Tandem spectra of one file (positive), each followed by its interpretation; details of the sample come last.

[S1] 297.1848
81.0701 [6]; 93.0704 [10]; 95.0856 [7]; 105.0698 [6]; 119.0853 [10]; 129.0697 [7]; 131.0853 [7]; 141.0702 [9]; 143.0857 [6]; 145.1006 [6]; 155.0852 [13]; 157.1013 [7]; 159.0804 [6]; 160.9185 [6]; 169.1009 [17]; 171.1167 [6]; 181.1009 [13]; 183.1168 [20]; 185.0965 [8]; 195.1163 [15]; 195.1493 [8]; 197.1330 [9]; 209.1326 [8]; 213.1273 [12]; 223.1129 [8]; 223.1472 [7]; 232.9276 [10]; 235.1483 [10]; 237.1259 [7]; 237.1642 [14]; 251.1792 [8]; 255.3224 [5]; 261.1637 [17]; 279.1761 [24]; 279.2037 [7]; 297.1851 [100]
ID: The ion is C20H25O2+. Estimated probability 1.00. Eluted at 268 s.
Assigned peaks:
- 81.0701 = C6H9+
- 93.0704 = C7H9+
- 95.0856 = C7H11+
- 105.0698 = C8H9+
- 119.0853 = C9H11+
- 129.0697 = C10H9+
- 131.0853 = C10H11+
- 141.0702 = C11H9+
- 143.0857 = C11H11+
- 145.1006 = C11H13+
- 155.0852 = C12H11+
- 157.1013 = C12H13+
- 159.0804 = C11H11O+
- 169.1009 = C13H13+
- 171.1167 = C13H15+
- 181.1009 = C14H13+
- 183.1168 = C14H15+
- 185.0965 = C13H13O+
- 195.1163 = C15H15+
- 197.1330 = C15H17+
- 209.1326 = C16H17+ (loss of C4H8O2)
- 213.1273 = C15H17O+ (loss of C5H8O)
- 223.1472 = C17H19+ (loss of C3H6O2)
- 235.1483 = C18H19+ (loss of C2H6O2)
- 237.1642 = C18H21+ (loss of C2H4O2)
- 251.1792 = C19H23+ (loss of CH2O2)
- 261.1637 = C20H21+ (loss of 2 H2O)
- 297.1851 = precursor

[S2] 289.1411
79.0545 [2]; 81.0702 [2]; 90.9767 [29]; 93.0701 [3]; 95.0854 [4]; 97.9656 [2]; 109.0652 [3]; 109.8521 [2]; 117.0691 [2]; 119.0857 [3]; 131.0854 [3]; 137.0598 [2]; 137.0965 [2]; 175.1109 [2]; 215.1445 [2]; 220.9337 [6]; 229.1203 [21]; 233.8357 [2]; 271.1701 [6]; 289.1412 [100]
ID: Best ion formula, uncertain: C15H22NaO4+. A better scan would help confirm this. Eluted at 252 s.

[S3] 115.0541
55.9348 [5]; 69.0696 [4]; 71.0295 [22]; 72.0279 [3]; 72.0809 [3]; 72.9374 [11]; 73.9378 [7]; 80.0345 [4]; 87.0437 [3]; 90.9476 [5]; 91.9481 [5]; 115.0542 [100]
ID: Reads as inorganic or metal-containing ion. A better scan would help confirm this. Estimated probability 0.78. Eluted at 266 s.

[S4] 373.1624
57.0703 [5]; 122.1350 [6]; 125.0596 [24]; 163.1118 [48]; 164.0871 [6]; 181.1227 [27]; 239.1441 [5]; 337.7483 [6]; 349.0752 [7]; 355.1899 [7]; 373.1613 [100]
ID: Best ion formula, uncertain: C19H26NaO6+. Another ion of the same compound would help confirm this. Estimated probability 0.81. Eluted at 242 s.
Assigned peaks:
- 57.0703 = C4H9+
- 125.0596 = C7H9O2+
- 163.1118 = C11H15O+
- 181.1227 = C11H17O2+
- 373.1613 = precursor

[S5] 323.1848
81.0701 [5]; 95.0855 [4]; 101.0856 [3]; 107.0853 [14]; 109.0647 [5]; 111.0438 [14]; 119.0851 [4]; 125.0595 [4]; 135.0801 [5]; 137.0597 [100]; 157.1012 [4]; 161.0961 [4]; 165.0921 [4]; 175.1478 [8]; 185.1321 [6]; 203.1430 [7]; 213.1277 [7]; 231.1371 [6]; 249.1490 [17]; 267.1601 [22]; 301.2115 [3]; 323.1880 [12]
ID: C18H27O5+; most likely C18H26O5 as [M+H]+. No structure assigned. Estimated probability 0.86. Eluted at 244 s.
Assigned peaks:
- 81.0701 = C6H9+
- 107.0853 = C8H11+
- 109.0647 = C7H9O+
- 111.0438 = C6H7O2+
- 119.0851 = C9H11+
- 125.0595 = C7H9O2+
- 135.0801 = C9H11O+
- 137.0597 = C8H9O2+
- 175.1478 = C13H19+
- 185.1321 = C14H17+
- 203.1430 = C14H19O+
- 213.1277 = C15H17O+
- 231.1371 = C15H19O2+ (loss of C3H8O3)
- 249.1490 = C15H21O3+ (loss of C3H6O2)
- 323.1880 = precursor

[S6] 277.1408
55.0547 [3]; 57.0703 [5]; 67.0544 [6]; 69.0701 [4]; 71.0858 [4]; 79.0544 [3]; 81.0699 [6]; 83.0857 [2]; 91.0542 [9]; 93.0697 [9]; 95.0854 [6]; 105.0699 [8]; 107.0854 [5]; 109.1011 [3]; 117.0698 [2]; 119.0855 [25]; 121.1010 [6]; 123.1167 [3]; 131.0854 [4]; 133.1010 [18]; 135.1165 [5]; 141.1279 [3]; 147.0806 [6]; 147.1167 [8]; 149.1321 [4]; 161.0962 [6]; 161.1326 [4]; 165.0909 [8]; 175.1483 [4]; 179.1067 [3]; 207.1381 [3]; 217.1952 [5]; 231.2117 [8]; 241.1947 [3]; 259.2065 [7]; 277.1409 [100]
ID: C14H22NaO4+; most likely C14H22O4 as [M+Na]+. No structure assigned. A better scan would help confirm this. Estimated probability 0.84. Eluted at 287 s.
Assigned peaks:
- 55.0547 = C4H7+
- 57.0703 = C4H9+
- 67.0544 = C5H7+
- 69.0701 = C5H9+
- 71.0858 = C5H11+
- 79.0544 = C6H7+
- 81.0699 = C6H9+
- 83.0857 = C6H11+
- 91.0542 = C7H7+
- 93.0697 = C7H9+
- 95.0854 = C7H11+
- 105.0699 = C8H9+
- 107.0854 = C8H11+
- 109.1011 = C8H13+
- 117.0698 = C9H9+
- 119.0855 = C9H11+
- 121.1010 = C9H13+
- 123.1167 = C9H15+
- 131.0854 = C10H11+
- 133.1010 = C10H13+
- 135.1165 = C10H15+
- 141.1279 = C9H17O+
- 147.0806 = C10H11O+
- 147.1167 = C11H15+
- 149.1321 = C11H17+
- 161.0962 = C11H13O+
- 161.1326 = C12H17+
- 165.0909 = C10H13O2+
- 175.1483 = C13H19+
- 179.1067 = C11H15O2+ (loss of C3H7NaO2)
- 207.1381 = C13H19O2+ (loss of CH3NaO2)
- 277.1409 = precursor

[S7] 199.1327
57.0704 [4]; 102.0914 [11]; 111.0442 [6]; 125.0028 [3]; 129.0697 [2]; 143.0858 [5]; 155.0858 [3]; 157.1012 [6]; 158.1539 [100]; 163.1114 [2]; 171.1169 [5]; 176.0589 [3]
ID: The ion is C11H19O3+. A better scan would help confirm this. Some main peaks are unassigned, so the spectrum may be mixed. Eluted at 277 s.

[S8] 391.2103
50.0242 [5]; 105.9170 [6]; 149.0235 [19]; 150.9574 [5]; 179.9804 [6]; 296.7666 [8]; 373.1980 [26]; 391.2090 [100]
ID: C20H32NaO6+; most likely C20H32O6 as [M+Na]+. No structure assigned. A better scan would help confirm this. Estimated probability 0.85. Eluted at 215 s.
Assigned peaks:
- 149.0235 = C8H5O3+
- 373.1980 = C20H30NaO5+ (loss of H2O)
- 391.2090 = precursor

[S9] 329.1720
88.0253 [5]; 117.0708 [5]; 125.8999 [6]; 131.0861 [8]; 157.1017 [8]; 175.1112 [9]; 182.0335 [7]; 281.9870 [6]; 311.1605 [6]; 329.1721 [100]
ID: Best ion formula, uncertain: C18H26NaO4+. Estimated probability 0.67. Eluted at 291 s.
Candidates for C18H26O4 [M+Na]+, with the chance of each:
- Latanoprost Lactol, OC(CCc1ccccc1)CCC1C(O)CC2OC(O)CC21, p=11%
- not listed, p=89%
Assigned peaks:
- 117.0708 = C9H9+
- 131.0861 = C10H11+
- 157.1017 = C12H13+
- 175.1112 = C12H15O+
- 329.1721 = precursor

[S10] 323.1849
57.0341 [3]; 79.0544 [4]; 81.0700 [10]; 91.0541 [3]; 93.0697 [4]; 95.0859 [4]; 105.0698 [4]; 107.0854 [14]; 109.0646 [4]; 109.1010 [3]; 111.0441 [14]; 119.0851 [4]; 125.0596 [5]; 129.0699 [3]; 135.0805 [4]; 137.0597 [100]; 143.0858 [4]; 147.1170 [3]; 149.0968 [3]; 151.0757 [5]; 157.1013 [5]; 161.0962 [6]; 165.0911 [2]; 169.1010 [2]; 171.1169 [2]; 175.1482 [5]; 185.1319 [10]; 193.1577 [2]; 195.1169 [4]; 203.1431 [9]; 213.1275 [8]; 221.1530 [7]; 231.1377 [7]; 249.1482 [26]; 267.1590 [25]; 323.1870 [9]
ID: C18H27O5+; most likely C18H26O5 as [M+H]+. No structure assigned. Estimated probability 0.86. Eluted at 286 s.
Assigned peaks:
- 81.0700 = C6H9+
- 105.0698 = C8H9+
- 107.0854 = C8H11+
- 111.0441 = C6H7O2+
- 125.0596 = C7H9O2+
- 137.0597 = C8H9O2+
- 143.0858 = C11H11+
- 151.0757 = C9H11O2+
- 157.1013 = C12H13+
- 161.0962 = C11H13O+
- 175.1482 = C13H19+
- 185.1319 = C14H17+
- 203.1431 = C14H19O+
- 213.1275 = C15H17O+
- 221.1530 = C14H21O2+
- 231.1377 = C15H19O2+ (loss of C3H8O3)
- 249.1482 = C15H21O3+ (loss of C3H6O2)
- 267.1590 = C15H23O4+ (loss of C3H4O)
- 323.1870 = precursor

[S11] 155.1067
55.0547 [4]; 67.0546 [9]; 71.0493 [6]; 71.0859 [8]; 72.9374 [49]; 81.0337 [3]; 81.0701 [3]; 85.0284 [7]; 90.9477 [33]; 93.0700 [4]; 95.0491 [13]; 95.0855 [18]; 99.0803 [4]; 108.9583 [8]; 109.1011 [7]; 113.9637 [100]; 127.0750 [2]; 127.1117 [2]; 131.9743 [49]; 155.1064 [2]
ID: C9H15O2+; most likely C9H14O2 as [M+H]+. No structure assigned. Some main peaks are unassigned, so the spectrum may be mixed. Eluted at 238 s.

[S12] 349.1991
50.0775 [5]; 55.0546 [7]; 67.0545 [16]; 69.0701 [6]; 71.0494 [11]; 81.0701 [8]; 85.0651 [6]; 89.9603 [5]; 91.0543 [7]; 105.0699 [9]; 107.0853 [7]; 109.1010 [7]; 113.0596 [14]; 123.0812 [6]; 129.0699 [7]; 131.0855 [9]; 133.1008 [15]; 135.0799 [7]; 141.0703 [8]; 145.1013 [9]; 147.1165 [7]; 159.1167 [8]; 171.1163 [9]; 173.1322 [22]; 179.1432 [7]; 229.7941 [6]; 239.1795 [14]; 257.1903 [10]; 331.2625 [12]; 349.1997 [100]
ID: Best ion formula, uncertain: C18H30NaO5+. Another ion of the same compound would help confirm this. Estimated probability 0.76. Eluted at 286 s.
Assigned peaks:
- 55.0546 = C4H7+
- 67.0545 = C5H7+
- 69.0701 = C5H9+
- 71.0494 = C4H7O+
- 81.0701 = C6H9+
- 85.0651 = C5H9O+
- 91.0543 = C7H7+
- 105.0699 = C8H9+
- 107.0853 = C8H11+
- 109.1010 = C8H13+
- 113.0596 = C6H9O2+
- 123.0812 = C8H11O+
- 129.0699 = C10H9+
- 131.0855 = C10H11+
- 133.1008 = C10H13+
- 135.0799 = C9H11O+
- 141.0703 = C11H9+
- 145.1013 = C11H13+
- 147.1165 = C11H15+
- 159.1167 = C12H15+
- 171.1163 = C13H15+
- 173.1322 = C13H17+
- 179.1432 = C12H19O+
- 257.1903 = C18H25O+ (loss of H5NaO4)
- 349.1997 = precursor

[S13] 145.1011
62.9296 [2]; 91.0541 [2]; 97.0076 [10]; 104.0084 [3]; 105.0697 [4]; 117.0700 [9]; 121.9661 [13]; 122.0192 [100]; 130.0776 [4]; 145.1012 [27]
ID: The ion is C11H13+. A better scan would help confirm this. Some main peaks are unassigned, so the spectrum may be mixed. Eluted at 277 s.

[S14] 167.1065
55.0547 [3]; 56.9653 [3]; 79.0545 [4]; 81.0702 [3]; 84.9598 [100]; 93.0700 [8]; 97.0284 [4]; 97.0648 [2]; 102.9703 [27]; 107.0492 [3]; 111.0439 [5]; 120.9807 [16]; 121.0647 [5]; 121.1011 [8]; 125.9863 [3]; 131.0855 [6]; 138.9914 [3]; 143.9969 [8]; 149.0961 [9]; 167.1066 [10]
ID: Best ion formula, uncertain: C10H15O2+. Some main peaks are unassigned, so the spectrum may be mixed. Eluted at 264 s.

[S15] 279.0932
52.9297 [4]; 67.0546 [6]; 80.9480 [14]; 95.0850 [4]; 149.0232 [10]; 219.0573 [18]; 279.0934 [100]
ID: The ion is C18H16OP+. Eluted at 291 s.

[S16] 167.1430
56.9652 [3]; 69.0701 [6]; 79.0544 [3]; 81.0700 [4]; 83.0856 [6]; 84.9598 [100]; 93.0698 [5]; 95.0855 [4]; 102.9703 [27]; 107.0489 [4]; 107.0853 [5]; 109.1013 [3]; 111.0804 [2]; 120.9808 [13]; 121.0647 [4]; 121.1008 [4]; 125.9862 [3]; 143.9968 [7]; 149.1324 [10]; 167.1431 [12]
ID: The ion is C11H19O+. Some main peaks are unassigned, so the spectrum may be mixed. Eluted at 256 s.

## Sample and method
Source given for the study: environmental samples
Mass spectrometer: Q Exactive
Run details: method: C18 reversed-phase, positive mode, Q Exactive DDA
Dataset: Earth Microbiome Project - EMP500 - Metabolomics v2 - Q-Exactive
